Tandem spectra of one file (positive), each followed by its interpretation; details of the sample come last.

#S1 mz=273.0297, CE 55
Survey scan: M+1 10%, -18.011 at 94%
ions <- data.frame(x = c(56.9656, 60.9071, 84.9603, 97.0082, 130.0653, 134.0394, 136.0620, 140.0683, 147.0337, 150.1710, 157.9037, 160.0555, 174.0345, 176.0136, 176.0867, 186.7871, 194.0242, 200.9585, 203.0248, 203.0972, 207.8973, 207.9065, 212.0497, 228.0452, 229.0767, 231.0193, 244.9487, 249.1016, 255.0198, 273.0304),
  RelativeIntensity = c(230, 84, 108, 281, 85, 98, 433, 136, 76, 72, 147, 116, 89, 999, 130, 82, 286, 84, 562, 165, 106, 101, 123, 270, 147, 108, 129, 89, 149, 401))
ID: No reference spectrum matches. No formula scored well. Mass differences fit H2O to 255.0198, C2H2O to 231.0193. Eluted at 1.8 min.

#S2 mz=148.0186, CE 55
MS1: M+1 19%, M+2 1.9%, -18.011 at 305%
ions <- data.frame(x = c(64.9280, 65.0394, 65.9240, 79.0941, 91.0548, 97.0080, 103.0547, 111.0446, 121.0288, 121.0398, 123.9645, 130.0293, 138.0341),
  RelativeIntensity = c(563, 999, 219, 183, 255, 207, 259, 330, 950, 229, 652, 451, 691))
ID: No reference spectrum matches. No formula scored well. Eluted at 1.8 min.

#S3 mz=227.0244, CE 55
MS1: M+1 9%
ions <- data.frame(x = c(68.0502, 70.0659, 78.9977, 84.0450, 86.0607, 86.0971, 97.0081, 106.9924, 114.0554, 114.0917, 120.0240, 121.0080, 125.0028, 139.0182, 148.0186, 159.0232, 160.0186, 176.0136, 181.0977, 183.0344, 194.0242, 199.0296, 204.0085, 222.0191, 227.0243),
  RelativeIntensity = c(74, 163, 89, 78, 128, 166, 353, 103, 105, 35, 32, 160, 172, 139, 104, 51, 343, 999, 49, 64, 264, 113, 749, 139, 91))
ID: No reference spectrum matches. No formula scored well. Mass differences fit CO to 199.0296. Small ions: 84.0450 C4H6NO+. Eluted at 1.8 min.

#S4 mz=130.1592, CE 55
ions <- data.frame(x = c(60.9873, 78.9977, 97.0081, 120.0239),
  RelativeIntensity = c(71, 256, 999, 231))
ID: Tentative composition C8H20N+. Much of the strong signal is not assigned to this ion. The spectrum may be mixed. Eluted at 1.8 min.

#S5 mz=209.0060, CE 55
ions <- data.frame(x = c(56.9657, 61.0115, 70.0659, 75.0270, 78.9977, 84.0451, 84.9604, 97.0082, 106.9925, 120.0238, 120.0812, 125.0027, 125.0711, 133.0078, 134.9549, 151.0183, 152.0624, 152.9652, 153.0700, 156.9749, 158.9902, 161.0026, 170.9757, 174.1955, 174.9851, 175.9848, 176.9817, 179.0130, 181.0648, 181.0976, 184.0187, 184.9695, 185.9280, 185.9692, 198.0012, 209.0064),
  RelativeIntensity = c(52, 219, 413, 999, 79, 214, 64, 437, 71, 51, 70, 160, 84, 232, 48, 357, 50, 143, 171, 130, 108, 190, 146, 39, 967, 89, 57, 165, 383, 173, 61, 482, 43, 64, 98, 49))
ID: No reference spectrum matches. No formula scored well. Mass differences fit CH4S to 161.0026. Eluted at 1.8 min.

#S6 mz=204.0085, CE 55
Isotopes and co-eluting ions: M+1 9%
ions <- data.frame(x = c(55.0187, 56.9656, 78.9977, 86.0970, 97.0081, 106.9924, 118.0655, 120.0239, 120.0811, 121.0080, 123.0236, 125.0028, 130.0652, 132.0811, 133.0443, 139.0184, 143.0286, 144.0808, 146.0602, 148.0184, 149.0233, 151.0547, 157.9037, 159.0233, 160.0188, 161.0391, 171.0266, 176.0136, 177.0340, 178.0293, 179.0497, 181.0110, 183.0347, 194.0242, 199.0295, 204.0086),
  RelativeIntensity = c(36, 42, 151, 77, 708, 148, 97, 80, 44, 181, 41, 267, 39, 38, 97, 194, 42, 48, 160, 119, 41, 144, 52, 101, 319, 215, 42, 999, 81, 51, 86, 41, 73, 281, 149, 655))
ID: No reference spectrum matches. No formula scored well. Mass differences fit CO to 176.0136, CO2 to 160.0188. Eluted at 1.8 min.

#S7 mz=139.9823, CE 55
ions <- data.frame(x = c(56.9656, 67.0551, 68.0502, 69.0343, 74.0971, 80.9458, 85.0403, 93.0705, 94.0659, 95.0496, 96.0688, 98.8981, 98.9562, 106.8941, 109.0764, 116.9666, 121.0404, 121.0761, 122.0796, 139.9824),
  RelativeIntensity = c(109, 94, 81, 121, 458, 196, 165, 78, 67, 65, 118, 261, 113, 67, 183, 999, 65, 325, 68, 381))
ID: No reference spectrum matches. No formula scored well. Eluted at 1.8 min.

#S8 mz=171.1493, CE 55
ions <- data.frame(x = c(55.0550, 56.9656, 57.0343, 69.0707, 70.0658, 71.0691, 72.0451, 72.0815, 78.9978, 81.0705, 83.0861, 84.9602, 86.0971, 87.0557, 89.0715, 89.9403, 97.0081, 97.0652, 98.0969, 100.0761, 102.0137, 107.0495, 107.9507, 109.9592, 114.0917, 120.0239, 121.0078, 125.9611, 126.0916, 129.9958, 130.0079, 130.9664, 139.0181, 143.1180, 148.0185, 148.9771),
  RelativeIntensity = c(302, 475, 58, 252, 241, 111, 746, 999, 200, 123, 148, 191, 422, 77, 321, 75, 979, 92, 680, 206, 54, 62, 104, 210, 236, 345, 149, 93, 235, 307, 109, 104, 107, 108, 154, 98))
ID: Ion C9H19N2O+, likely [M+H]+ of C9H18N2O; structure open. The spectrum may be mixed. Eluted at 1.8 min.
Peak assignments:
- 143.1180: C7H15N2O+ loss of C2H4
- 126.0916: C7H12NO+ loss of C2H7N
- 114.0917: C6H12NO+ loss of C3H7N
- 100.0761: C5H10NO+ loss of C4H9N
- 98.0969: C6H12N+ loss of C3H7NO
- 97.0652: C6H9O+ loss of C3H10N2
- 89.0715: C3H9N2O+ loss of C6H10
- 87.0557: C3H7N2O+ loss of C6H12
- 86.0971: C5H12N+ loss of C4H7NO
- 83.0861: C6H11+ loss of C3H8N2O
- 81.0705: C6H9+ loss of C3H10N2O
- 72.0815: C4H10N+ loss of C5H9NO
- 72.0451: C3H6NO+ loss of C6H13N
- 70.0658: C4H8N+ loss of C5H11NO
- 69.0707: C5H9+ loss of C4H10N2O
- 57.0343: C3H5O+ loss of C6H14N2
- 55.0550: C4H7+ loss of C5H12N2O

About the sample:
Organism or sample type: Bacteroides thetaiotaomicron
Acquired on: Thermo Q-Exactive HF
Preparation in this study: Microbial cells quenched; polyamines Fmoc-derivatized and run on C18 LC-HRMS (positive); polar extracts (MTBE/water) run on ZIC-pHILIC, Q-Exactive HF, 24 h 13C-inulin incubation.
Run details: treatment: 13C-labelled inulin tracer; method: Fmoc-derivatization-LC-HRMS; time: 24 h; material: microbial cells; strain: ATCC 29148
Project: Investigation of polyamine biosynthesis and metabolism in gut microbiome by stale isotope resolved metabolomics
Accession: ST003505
